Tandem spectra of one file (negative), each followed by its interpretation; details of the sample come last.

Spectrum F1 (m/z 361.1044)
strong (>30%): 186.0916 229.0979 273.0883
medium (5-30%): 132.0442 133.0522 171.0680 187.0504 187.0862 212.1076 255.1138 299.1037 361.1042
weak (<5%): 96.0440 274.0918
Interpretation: By mass alone: 171.0680 C9H7N4-, 133.0522 C6H5N4-. Energy setting: 27.5.

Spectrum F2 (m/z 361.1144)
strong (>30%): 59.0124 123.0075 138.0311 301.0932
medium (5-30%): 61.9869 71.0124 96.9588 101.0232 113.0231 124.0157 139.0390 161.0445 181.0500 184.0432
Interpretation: Losses from the precursor: C2H4O2 to 301.0932. By mass alone: 138.0311 C5H4N3O2-. Energy setting: 27.5.

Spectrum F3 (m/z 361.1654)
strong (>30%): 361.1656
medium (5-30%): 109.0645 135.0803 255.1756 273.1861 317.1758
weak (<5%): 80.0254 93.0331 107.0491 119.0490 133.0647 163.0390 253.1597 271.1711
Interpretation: Losses from the precursor: CO2 to 317.1758. C20H25O6-; most likely C20H26O6 as [M-H]-. No structure assigned. (p = 0.88). Energy setting: 27.5.

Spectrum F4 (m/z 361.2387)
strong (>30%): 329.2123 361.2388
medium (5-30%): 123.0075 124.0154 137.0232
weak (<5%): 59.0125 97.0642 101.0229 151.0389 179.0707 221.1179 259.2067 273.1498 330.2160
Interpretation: Losses from the precursor: CH4O to 329.2123. Composition C22H33O4-; not identified further. Energy setting: 27.5.

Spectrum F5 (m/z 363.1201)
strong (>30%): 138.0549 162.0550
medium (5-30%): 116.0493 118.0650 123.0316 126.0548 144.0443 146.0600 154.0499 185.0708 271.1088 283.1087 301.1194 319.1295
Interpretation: Ion formula probably C17H19N2O7-. Energy setting: 27.5.

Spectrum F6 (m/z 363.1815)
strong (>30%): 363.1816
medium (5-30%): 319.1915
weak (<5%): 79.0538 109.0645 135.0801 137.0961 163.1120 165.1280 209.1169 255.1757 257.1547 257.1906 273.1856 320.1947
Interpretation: Losses from the precursor: CO2 to 319.1915. Ranked ion formulas (unconfirmed): C20H27O6-, score 0.86. Energy setting: 27.5.

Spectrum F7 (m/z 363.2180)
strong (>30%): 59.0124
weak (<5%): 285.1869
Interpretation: C21H31O5-; most likely C21H32O5 as [M-H]-. No structure assigned. Energy setting: 27.5.

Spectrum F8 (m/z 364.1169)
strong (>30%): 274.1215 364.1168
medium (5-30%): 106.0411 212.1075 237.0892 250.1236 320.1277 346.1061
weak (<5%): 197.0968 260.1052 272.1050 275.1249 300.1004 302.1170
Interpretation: Losses from the precursor: CO2 to 320.1277. By mass alone: 106.0411 C5H4N3-. Energy setting: 27.5.

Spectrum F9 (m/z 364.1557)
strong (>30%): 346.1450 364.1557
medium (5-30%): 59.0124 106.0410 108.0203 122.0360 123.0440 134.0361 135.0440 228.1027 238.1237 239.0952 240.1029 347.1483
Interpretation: Losses from the precursor: H2O to 346.1450. Ion formula probably C22H22NO4-. (p = 0.59). Energy setting: 27.5.

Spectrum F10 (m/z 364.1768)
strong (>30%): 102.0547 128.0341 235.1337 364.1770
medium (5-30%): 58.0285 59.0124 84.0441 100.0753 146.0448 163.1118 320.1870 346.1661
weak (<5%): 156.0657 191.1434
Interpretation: Losses from the precursor: H2O to 346.1661. Composition C19H26NO6-; not identified further. Energy setting: 27.5.

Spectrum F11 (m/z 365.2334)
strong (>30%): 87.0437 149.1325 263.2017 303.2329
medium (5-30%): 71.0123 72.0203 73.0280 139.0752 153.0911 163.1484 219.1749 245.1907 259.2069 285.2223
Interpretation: C21H33O5-; most likely C21H34O5 as [M-H]-. No structure assigned. Energy setting: 27.5.

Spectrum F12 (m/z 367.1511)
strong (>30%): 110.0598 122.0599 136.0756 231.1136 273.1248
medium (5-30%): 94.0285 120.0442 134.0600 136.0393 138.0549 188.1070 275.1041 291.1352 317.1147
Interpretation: Ion formula probably C17H23N2O7-. Energy setting: 27.5.

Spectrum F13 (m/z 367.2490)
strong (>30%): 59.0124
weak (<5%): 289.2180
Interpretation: C21H35O5-; most likely C21H36O5 as [M-H]-. No structure assigned. Energy setting: 27.5.

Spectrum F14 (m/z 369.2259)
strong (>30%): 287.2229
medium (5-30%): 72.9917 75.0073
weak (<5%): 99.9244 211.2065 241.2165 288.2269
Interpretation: Unassigned. Energy setting: 27.5.

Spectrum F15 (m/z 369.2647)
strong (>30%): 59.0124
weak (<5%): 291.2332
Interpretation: Ion formula probably C21H37O5-. Energy setting: 27.5.

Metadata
Species named by the depositors: Marchantia polymorpha
MS platform: Q Exactive
Study: Reference metabolome of Marchantia polymorpha, several tissues, redundant spectra removed
